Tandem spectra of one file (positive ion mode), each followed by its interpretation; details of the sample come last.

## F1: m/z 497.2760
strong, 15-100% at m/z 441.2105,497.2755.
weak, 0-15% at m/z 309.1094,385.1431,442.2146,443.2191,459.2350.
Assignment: Best ion formula, uncertain: C26H34N8NaO+. A better scan would help confirm this. RT 5.7 min.

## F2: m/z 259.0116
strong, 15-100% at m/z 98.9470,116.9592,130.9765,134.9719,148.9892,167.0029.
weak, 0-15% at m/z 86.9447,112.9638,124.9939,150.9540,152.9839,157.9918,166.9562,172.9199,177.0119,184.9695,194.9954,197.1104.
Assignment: Reads as inorganic or metal-containing ion. Estimated probability 0.80. RT 4.1 min.

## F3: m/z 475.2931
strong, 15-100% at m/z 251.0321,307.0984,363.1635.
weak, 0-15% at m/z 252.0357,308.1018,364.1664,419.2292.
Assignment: Best ion formula, uncertain: C26H35N8O+. Another ion of the same compound would help confirm this. Much of the strong signal is not assigned to this ion. RT 5.7 min.

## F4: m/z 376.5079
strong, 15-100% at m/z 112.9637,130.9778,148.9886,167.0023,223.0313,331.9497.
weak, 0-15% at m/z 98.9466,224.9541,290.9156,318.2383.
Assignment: Reads as inorganic or metal-containing ion. A better scan would help confirm this. Estimated probability 0.78. RT 4.4 min.

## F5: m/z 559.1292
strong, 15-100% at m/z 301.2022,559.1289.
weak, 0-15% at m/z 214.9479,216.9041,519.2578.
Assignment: Best ion formula, uncertain: C26H25ClN6NaO3S+. A better scan would help confirm this. RT 6.2 min.

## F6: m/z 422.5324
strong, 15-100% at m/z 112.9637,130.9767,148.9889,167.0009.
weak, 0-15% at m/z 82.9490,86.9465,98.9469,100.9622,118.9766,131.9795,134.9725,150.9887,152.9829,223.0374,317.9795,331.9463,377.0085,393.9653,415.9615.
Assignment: Reads as inorganic or metal-containing ion. Estimated probability 0.80. RT 4.5 min.

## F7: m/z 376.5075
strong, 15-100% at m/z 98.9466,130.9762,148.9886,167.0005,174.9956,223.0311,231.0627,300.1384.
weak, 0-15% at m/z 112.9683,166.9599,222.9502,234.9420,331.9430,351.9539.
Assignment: Reads as inorganic or metal-containing ion. A better scan would help confirm this. Estimated probability 0.78. RT 3.8 min.

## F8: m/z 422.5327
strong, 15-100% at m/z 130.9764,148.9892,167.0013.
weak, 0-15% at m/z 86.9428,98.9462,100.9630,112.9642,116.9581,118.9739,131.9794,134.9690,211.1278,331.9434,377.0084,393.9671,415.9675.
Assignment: Reads as inorganic or metal-containing ion. Estimated probability 0.80. RT 3.8 min.

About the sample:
Study organism: Skin microbe isolates
Mass spectrometer: impact HD
Run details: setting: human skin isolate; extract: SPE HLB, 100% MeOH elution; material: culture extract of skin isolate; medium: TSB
Data set: Human Skin Microbiome Isolates
